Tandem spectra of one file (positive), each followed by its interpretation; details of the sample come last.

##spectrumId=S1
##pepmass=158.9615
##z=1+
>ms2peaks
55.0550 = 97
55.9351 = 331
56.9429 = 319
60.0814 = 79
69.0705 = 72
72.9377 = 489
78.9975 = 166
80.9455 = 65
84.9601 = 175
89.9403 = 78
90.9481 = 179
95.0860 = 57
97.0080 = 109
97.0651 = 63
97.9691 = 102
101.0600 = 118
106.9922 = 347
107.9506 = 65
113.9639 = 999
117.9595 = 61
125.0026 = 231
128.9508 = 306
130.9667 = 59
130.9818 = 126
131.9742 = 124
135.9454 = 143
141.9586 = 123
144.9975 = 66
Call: Reads as inorganic or metal-containing ion. tR 30 s.

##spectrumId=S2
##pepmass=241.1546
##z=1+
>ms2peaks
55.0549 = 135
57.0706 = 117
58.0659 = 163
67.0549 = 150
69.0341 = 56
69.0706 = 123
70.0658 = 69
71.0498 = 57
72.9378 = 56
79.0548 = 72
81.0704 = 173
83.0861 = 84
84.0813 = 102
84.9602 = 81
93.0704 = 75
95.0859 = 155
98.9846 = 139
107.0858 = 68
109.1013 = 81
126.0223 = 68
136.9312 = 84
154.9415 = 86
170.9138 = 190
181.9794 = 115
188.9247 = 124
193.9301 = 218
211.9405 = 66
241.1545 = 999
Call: Best ion formula, uncertain: C12H21N2O3+. A better scan would help confirm this. tR 30 s.
Peak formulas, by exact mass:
  55.0549 C4H7+
  57.0706 C4H9+
  58.0659 C3H8N+
  67.0549 C5H7+
  69.0341 C4H5O+
  69.0706 C5H9+
  70.0658 C4H8N+
  71.0498 C4H7O+
  79.0548 C6H7+
  81.0704 C6H9+
  83.0861 C6H11+
  84.0813 C5H10N+
  93.0704 C7H9+
  95.0859 C7H11+
  107.0858 C8H11+
  109.1013 C8H13+
  241.1545 C12H21N2O3+ precursor

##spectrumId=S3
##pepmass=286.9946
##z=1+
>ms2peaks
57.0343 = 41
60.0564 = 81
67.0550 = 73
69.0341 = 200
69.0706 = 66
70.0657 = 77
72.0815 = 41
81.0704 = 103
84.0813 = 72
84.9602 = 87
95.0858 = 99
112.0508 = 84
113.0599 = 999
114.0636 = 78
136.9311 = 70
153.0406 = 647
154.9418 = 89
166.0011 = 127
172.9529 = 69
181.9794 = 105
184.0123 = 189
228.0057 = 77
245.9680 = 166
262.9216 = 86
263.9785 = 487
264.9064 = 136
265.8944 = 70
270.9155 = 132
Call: Low-mass fragments fit 84.0813 C5H10N+, 81.0704 C6H9+, 70.0657 C4H8N+, 69.0706 C5H9+, 69.0341 C4H5O+, 67.0550 C5H7+. Formula: undetermined. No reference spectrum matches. tR 30 s.

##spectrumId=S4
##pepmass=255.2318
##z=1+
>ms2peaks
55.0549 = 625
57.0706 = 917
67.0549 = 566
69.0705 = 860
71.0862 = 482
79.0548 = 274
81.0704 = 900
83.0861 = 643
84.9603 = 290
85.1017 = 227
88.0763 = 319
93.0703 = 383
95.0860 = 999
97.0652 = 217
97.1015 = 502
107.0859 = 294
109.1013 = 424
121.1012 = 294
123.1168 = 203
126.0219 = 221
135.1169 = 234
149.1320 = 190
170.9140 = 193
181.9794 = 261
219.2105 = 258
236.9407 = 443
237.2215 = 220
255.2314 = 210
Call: Losses from the precursor: H2O to 237.2215, 2 H2O to 219.2105. Low-mass fragments fit 123.1168 C9H15+, 109.1013 C8H13+, 97.1015 C7H13+, 97.0652 C6H9O+, 95.0860 C7H11+, 85.1017 C6H13+, 83.0861 C6H11+, 81.0704 C6H9+, 71.0862 C5H11+, 69.0705 C5H9+, 67.0549 C5H7+, 57.0706 C4H9+, 55.0549 C4H7+. Formula: undetermined. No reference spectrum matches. tR 30 s.

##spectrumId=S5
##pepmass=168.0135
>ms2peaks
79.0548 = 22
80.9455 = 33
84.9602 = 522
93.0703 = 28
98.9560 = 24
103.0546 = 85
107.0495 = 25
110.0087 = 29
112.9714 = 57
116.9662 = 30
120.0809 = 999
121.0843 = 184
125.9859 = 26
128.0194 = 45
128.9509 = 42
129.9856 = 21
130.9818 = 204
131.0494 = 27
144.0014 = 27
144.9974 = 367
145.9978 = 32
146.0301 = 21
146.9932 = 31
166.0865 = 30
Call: Reads as inorganic or metal-containing ion. A better scan would help confirm this. tR 31 s.

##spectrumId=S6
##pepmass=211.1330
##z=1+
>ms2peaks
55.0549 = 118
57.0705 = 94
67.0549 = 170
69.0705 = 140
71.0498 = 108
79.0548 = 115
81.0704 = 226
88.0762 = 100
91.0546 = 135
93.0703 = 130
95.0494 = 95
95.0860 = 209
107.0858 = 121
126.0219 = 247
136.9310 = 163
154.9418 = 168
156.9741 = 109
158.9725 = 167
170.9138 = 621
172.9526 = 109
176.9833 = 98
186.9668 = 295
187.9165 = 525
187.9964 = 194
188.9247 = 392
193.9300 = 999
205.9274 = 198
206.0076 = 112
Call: Best ion formula, uncertain: C12H19O3+. A better scan would help confirm this. Much of the strong signal is not assigned to this ion. tR 32 s.

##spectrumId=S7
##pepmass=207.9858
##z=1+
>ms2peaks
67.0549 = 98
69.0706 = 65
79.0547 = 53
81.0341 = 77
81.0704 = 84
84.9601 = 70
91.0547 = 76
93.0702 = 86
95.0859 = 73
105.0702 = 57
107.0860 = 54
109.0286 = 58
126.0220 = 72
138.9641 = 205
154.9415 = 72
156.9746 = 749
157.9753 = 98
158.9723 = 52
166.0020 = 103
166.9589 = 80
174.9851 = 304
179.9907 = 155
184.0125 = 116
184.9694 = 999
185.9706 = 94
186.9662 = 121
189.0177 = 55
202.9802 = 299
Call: Reads as inorganic or metal-containing ion. tR 33 s.

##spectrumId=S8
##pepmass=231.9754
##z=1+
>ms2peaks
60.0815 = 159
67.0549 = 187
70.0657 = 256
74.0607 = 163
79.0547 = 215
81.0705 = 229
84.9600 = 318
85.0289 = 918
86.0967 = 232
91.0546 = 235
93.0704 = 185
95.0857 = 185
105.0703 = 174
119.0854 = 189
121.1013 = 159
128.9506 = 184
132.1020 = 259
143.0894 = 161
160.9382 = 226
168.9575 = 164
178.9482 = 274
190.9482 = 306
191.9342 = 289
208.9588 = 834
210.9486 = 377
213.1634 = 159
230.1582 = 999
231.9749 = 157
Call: Reads as inorganic or metal-containing ion. A better scan would help confirm this. tR 34 s.

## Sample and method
Sample origin: Mus musculus
Mass spectrometer: Q Exactive
Latitude and longitude as deposited: 35.19 N, 97.44 W
Material: heart slices
Extract: methanol-water (1:1)
Method: C8 column, positive mode, Q Exactive
Study: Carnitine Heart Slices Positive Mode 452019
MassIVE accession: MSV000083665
